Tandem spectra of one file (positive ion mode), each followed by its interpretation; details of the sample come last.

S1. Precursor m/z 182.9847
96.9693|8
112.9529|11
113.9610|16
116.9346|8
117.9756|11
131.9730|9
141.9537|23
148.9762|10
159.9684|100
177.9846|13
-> Likely inorganic or metal-containing ion. RT = 0.3 min

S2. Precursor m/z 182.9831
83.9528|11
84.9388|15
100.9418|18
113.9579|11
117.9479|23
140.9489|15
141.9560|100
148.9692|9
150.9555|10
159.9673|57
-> Likely inorganic or metal-containing ion. This scan alone may not settle the call. RT = 0.9 min

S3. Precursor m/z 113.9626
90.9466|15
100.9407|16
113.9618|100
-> Likely inorganic or metal-containing ion. This scan alone may not settle the call. RT = 1.6 min

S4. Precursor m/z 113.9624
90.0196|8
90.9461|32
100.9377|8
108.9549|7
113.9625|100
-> Likely inorganic or metal-containing ion. This scan alone may not settle the call. RT = 1.6 min

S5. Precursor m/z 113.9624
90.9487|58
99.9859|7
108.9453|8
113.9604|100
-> Likely inorganic or metal-containing ion. This scan alone may not settle the call. RT = 1.6 min

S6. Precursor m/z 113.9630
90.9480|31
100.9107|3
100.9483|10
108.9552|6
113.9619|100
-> Reads as iron adduct ion (FeC2H4NO+). This scan alone may not settle the call. RT = 1.6 min

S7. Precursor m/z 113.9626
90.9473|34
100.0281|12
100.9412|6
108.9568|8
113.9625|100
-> Likely inorganic or metal-containing ion. This scan alone may not settle the call. RT = 1.6 min

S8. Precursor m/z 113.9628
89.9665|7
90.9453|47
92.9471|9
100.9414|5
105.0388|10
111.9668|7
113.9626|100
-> Likely inorganic or metal-containing ion. This scan alone may not settle the call. RT = 1.8 min

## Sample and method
Species: Citrus sinensis
Mass spectrometer: maXis 4G
Preparation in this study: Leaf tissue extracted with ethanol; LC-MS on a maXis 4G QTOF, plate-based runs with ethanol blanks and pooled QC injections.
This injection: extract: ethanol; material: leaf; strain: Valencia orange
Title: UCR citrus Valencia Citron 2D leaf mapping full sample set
